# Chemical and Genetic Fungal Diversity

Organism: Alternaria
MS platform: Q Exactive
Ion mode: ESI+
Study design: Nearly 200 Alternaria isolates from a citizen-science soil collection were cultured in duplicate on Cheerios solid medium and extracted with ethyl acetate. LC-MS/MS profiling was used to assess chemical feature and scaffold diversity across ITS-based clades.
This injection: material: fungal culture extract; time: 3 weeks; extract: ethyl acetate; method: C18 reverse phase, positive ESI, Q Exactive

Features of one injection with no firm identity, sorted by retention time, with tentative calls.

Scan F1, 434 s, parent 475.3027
strong (>30%): 69.0699 [C5H9+] 83.0854 [C6H11+] 179.1064 [C11H15O2+] 457.2943 [C28H41O5+ loss of H2O]
medium (5-30%): 57.0701 [C4H9+] 81.0698 [C6H9+] 95.0854 [C7H11+] 107.0855 [C8H11+] 125.1324 [C9H17+] 127.0752 [C7H11O2+] 161.0959 [C11H13O+] 177.0906 [C11H13O2+] 189.0907 [C12H13O2+] 207.1012 [C12H15O3+] 215.1422 [C15H19O+] 243.1375 [C16H19O2+] 313.2154 [C21H29O2+] 331.2256 [C21H31O3+]
Call: Likely formula C28H42O6 ([M+H]+, ion C28H43O6+). (p = 0.70).
Candidates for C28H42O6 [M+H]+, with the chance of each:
CC(C)C(C)C=CC(C)C1CCC2(O)C(=CC(=O)OC3(C)CCC(O)CC3=O)C(=O)CCC12C (in silico) 0.11
none of these 0.89

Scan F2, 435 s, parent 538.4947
strong (>30%): 170.1537 [C10H20NO+] 538.4938 [C32H64N3O3+ precursor]
medium (5-30%): 352.3203 [C22H42NO2+] 497.2782
weak (<5%): 72.0807 113.0960 [C7H13O+] 171.1570 184.1692 371.2181 456.1700 521.4680
Call: Likely formula C32H63N3O3 ([M+H]+, ion C32H64N3O3+). (p = 0.83)

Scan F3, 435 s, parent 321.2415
strong (>30%): 179.1428 [C12H19O+] 321.2419 [C20H33O3+ precursor]
medium (5-30%): 62.0602 69.0699 [C5H9+] 81.0697 [C6H9+] 93.0697 [C7H9+] 95.0854 [C7H11+] 107.0855 [C8H11+] 109.1011 [C8H13+] 121.1011 123.0803 [C8H11O+] 163.1113 [C11H15O+] 181.1221 [C11H17O2+] 265.1791 [C16H25O3+ loss of C4H8] 267.1373 285.1484 303.1587 303.2315 [C20H31O2+ loss of H2O]
Call: Likely formula C20H32O3 ([M+H]+, ion C20H33O3+). (p = 0.80)

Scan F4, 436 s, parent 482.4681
strong (>30%): 156.1381 [C9H18NO+] 482.4671 [C29H60N3O2+ precursor]
medium (5-30%): 163.0727 170.1536 [C10H20NO+] 310.3097 [C20H40NO+] 465.3033
weak (<5%): 71.0856 72.0807 99.0803 157.1417 227.2121 272.1384 313.1775 423.2441 438.3074 439.3202 464.4576 465.4374
Call: Tentative composition C29H60N3O2+. (p = 0.52)

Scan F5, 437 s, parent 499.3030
strong (>30%): 150.0649 217.0832 [C11H14NaO3+] 247.0938 [C12H16NaO4+] 499.3024 [C28H44NaO6+ precursor]
medium (5-30%): 203.0675 [C10H12NaO3+] 220.0939 236.1489 299.1613 [C17H24NaO3+] 327.1925 [C19H28NaO3+] 329.1717 [C18H26NaO4+] 341.2084 [C20H30NaO3+] 343.2224 371.2183 [C21H32NaO4+] 372.2228 373.2329 458.1642 469.2915 [C27H42NaO5+ loss of CH2O] 476.1737
Call: Likely formula C28H44O6 ([M+Na]+, ion C28H44NaO6+). A better scan would help confirm this. (p = 0.72)

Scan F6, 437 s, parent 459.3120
strong (>30%): 69.0699 [C5H9+] 83.0854 [C6H11+] 459.3072 [C28H43O5+ precursor]
medium (5-30%): 55.0545 [C4H7+] 57.0701 [C4H9+] 81.0698 [C6H9+] 93.0698 [C7H9+] 95.0854 [C7H11+] 105.0698 [C8H9+] 107.0854 [C8H11+] 109.0647 [C7H9O+] 109.1010 [C8H13+] 119.0854 [C9H11+] 121.1010 133.1009 [C10H13+] 145.1008 [C11H13+] 163.0750 [C10H11O2+] 201.1637 [C15H21+]
Call: Likely formula C28H42O5 ([M+H]+, ion C28H43O5+). (p = 0.85).
Candidates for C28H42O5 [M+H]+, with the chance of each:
Chaxine B, CC(C)C(C)C=CC(C)C1CCC2C(=CC(=O)OC3(C)CCC(O)CC3=O)C(=O)CCC21C 0.09
CC(C)C(C)C=CC(C)C1CCC2C34CCC5C6OOC6CCC5(C)C3C(OO4)C(=O)C12C 0.06
none of these 0.85

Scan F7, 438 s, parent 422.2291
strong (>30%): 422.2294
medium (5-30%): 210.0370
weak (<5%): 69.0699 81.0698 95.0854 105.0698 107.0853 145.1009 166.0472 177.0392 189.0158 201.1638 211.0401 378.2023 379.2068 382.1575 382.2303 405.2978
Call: Tentative composition C24H33NNaO4+.

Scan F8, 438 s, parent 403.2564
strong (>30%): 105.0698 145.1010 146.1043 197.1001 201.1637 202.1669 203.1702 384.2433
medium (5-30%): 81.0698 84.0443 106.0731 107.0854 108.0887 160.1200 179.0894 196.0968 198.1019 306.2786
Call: Small ions: 145.1010 C11H13+, 107.0854 C8H11+, 105.0698 C8H9+, 84.0443 C4H6NO+, 81.0698 C6H9+. No formula scored well. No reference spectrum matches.

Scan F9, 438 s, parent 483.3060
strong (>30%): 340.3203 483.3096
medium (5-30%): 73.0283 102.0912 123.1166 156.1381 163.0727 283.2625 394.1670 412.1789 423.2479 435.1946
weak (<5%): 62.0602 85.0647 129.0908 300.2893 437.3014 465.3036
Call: Tentative composition C28H44NaO5+. A better scan would help confirm this.

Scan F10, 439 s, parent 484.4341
strong (>30%): 283.2626 [C18H35O2+] 340.3202 [C21H42NO2+] 484.4350 [C29H58NO4+ precursor]
medium (5-30%): 59.0493 [C3H7O+] 62.0602 [C2H8NO+] 73.0283 [C3H5O2+] 85.0647 [C5H9O+] 102.0912 [C5H12NO+] 123.1166 [C9H15+] 129.0908 [C7H13O2+] 300.2890 [C18H38NO2+] 341.3237 400.1848 412.1788 444.2111
weak (<5%): 81.0698 [C6H9+] 103.0752 [C5H11O2+] 435.1943
Call: Tentative composition C29H58NO4+. (p = 0.88)

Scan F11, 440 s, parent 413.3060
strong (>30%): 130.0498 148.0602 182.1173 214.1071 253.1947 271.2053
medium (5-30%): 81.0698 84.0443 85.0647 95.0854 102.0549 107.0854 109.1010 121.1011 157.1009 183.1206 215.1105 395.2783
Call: Small ions: 157.1009 C12H13+, 148.0602 C5H10NO4+, 130.0498 C5H8NO3+, 109.1010 C8H13+, 107.0854 C8H11+, 102.0549 C4H8NO2+, 95.0854 C7H11+, 85.0647 C5H9O+, 84.0443 C4H6NO+, 81.0698 C6H9+. No formula scored well. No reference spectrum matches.

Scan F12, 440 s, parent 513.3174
strong (>30%): 513.3197 [C29H46NaO6+ precursor]
medium (5-30%): 170.1537 261.1094 [C13H18NaO4+] 385.2346 [C22H34NaO4+]
weak (<5%): 57.0701 [C4H9+] 71.0855 [C5H11+] 89.0596 133.0859 229.0834 [C12H14NaO3+] 235.0586 301.1046 [C15H18NaO5+] 344.1217 354.2152 [C21H31NaO3+•] 357.1300 [C18H22NaO6+] 386.2408 387.2114 472.2449 481.2958
Call: Tentative composition C29H46NaO6+. (p = 0.51)

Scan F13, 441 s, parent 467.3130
strong (>30%): 109.1011 [C8H13+] 467.3106 [C28H44NaO4+ precursor]
medium (5-30%): 57.0701 [C4H9+] 67.0543 [C5H7+] 69.0699 [C5H9+] 71.0855 [C5H11+] 81.0698 [C6H9+] 83.0854 [C6H11+] 85.1011 [C6H13+] 89.0595 95.0854 [C7H11+] 123.1164 [C9H15+] 173.1171 [C9H17O3+] 381.0749
weak (<5%): 71.0491 [C4H7O+] 97.1010 [C7H13+] 239.2367 [C16H31O+] 425.2558
Call: Tentative composition C28H44NaO4+. (p = 0.63).
Candidates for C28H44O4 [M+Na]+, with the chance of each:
3beta,5alpha,9alpha-trihydroxyergosta-7,22-dien-6-one, CC(C)C(C)C=CC(C)C1CCC2C3=CC(=O)C4(O)CC(O)CCC4(C)C3(O)CCC21C 0.11
none of these 0.89

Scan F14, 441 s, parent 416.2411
strong (>30%): 58.0653 [C3H8N+] 134.0962 [C9H12N+] 200.0915 [C9H14NO4+] 398.2705
medium (5-30%): 81.0697 [C6H9+] 119.0854 [C9H11+] 143.0813 156.1016 [C8H14NO2+] 159.1166 [C12H15+] 161.1323 [C12H17+] 168.1015 [C9H14NO2+] 188.0551 [C7H10NO5+] 199.1464 271.2054 [C19H27O+] 312.1699 326.2112 [C21H28NO2+ loss of C3H6O3] 380.2591 399.2740
Call: Composition C24H34NO5+; not identified further. A better scan would help confirm this. (p = 0.93)

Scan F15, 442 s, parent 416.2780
strong (>30%): 58.0653 [C3H8N+] 134.0962 [C9H12N+] 181.0493 [C9H9O4+] 200.0916 [C9H14NO4+] 374.2379 398.2702
medium (5-30%): 81.0698 [C6H9+] 95.0854 [C7H11+] 109.1010 [C8H13+] 119.0854 [C9H11+] 143.0814 156.1018 [C8H14NO2+] 161.1324 [C12H17+] 168.1016 [C9H14NO2+] 182.0529 188.0551 312.1700 380.2583 [C25H34NO2+ loss of 2 H2O]
Call: Likely formula C25H37NO4 ([M+H]+, ion C25H38NO4+). (p = 0.96).
Candidates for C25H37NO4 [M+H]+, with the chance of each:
CC1CC(C)C2C(C=CC(C3(C)OC3C)C2C(=O)C2=C(O)C(C(C)C)N(C)C2=O)C1 0.28
none of these 0.72

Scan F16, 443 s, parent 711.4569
strong (>30%): 177.0519 [C8H10NaO3+] 367.2234 [C22H32NaO3+]
medium (5-30%): 368.2267
weak (<5%): 178.0554 218.0784
Call: Tentative composition C44H64NaO6+. Likely class: Prenol lipids. (p = 0.72)

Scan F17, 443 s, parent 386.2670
strong (>30%): 386.2661 [C22H37NNaO3+ precursor]
medium (5-30%): 60.0446 [C2H6NO+] 130.1225 [C7H16NO+] 170.1172 [C9H16NO2+] 214.1071 300.2892 368.2584
weak (<5%): 95.0854 [C7H11+] 109.1010 [C8H13+] 173.1322 [C13H17+] 187.1481 [C14H19+] 196.0964 [C10H14NO3+] 196.1331 [C11H18NO2+] 201.1636 [C15H21+] 282.2787 [C18H36NO+] 304.2629 [C20H34NO+ loss of C2H3NaO2] 324.3256 326.2451 [C20H33NNaO+ loss of C2H4O2]
Call: Tentative composition C22H37NNaO3+. This ion alone may not settle the call. (p = 0.88)

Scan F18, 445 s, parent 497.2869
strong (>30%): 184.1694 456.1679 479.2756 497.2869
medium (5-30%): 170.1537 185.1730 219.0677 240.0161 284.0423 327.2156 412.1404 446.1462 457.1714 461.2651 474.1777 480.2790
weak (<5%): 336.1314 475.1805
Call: Tentative composition C28H42NaO6+. A better scan would help confirm this.

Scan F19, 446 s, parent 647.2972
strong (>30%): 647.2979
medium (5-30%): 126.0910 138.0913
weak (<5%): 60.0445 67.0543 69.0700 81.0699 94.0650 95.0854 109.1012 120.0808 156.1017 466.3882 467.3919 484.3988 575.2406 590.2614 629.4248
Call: Small ions: 156.1017 C8H14NO2+, 138.0913 C8H12NO+, 126.0910 C7H12NO+, 120.0808 C8H10N+, 109.1012 C8H13+, 95.0854 C7H11+, 94.0650 C6H8N+, 81.0699 C6H9+, 69.0700 C5H9+, 67.0543 C5H7+, 60.0445 C2H6NO+. No formula scored well. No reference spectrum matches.

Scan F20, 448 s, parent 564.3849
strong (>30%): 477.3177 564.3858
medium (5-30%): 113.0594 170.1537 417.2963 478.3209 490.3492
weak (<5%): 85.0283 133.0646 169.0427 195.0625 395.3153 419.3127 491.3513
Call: Small ions: 170.1537 C10H20NO+, 113.0594 C6H9O2+. No formula scored well. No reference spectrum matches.

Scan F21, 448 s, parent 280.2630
strong (>30%): 67.0543 [C5H7+] 69.0699 [C5H9+] 81.0698 [C6H9+] 83.0854 [C6H11+] 95.0854 [C7H11+] 97.1011 [C7H13+] 109.1010 [C8H13+] 123.1167 [C9H15+] 245.2260 [C18H29+ loss of H2O + NH3] 263.2365 [C18H31O+ loss of NH3] 280.2629 [C18H34NO+ precursor]
medium (5-30%): 55.0545 [C4H7+] 57.0701 [C4H9+] 107.0854 [C8H11+] 121.1010 133.1010 [C10H13+] 147.1165 [C11H15+] 149.1322 [C11H17+]
Call: A weak lead: FA 18:2 amide, C18H33NO, [M+H]+. (p = 0.66)

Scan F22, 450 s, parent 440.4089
strong (>30%): 196.0966 201.1635 [C15H21+] 283.2627 [C18H35O2+] 340.3203 [C21H42NO2+] 400.2474 440.4089 [C27H54NO3+ precursor]
medium (5-30%): 62.0602 [C2H8NO+] 69.0699 [C5H9+] 81.0698 [C6H9+] 95.0854 [C7H11+] 102.0912 [C5H12NO+] 105.0698 [C8H9+] 107.0854 [C8H11+] 145.1010 [C11H13+] 178.0860 300.2889 [C18H38NO2+] 341.3238 382.2369
Call: Tentative composition C27H54NO3+. (p = 0.56).
Candidates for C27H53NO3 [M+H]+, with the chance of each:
CCCCCCCCCCCCCCCC(=O)OCCN1C(C)(C)CC(O)CC1(C)C (in silico) 0.14
none of these 0.86

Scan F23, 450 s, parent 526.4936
strong (>30%): 156.1381 [C9H18NO+] 184.1693 [C11H22NO+] 526.4934 [C31H64N3O3+ precursor]
weak (<5%): 57.0701 69.0699 72.0807 [C4H10N+] 99.0803 127.1116 [C8H15O+] 157.1414 170.1537 [C10H20NO+] 185.1729 200.1643 [C11H22NO2+] 326.3047 [C20H40NO2+] 354.3359 [C22H44NO2+] 393.3148 508.4827 [C31H62N3O2+ loss of H2O] 509.4667 [C31H61N2O3+ loss of NH3]
Call: Tentative composition C31H64N3O3+. A better scan would help confirm this. (p = 0.68)

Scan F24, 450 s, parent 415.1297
strong (>30%): 58.0653 345.1245 [C20H22ClO3+ loss of C3H2O2] 415.1300 [C23H24ClO5+ precursor]
medium (5-30%): 69.0699 [C5H9+] 81.0698 [C6H9+] 109.1011 [C8H13+] 119.0854 [C9H11+] 121.1010 123.1166 [C9H15+] 161.1322 [C12H17+] 181.0492 [C9H9O4+] 200.0916 214.1072 312.1698 346.1282 373.1193 [C21H22ClO4+ loss of C2H2O] 373.2362 398.2704
Call: Likely formula C23H23ClO5 ([M+H]+, ion C23H24ClO5+). A better scan would help confirm this. (p = 0.81).
Candidates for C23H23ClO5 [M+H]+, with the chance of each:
CCC(C)C=C(C)C=CC1=CC2=C(Cl)C3=C(C(C)=O)C(=O)OC3(C)C(=O)C2=CO1 0.16
Rubrorotiorin, CCC(C)C=C(C)C=CC1=CC2=C(Cl)C(=O)C3(C)OC(=O)C(C(C)=O)=C3C2=CO1 0.15
none of these 0.69

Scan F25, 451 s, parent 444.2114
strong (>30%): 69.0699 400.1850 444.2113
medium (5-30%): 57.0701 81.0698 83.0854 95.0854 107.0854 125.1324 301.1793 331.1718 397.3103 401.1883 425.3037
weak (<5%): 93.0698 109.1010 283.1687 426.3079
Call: Small ions: 125.1324 C9H17+, 109.1010 C8H13+, 107.0854 C8H11+, 95.0854 C7H11+, 93.0698 C7H9+, 83.0854 C6H11+, 81.0698 C6H9+, 69.0699 C5H9+, 57.0701 C4H9+. No formula scored well. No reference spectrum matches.
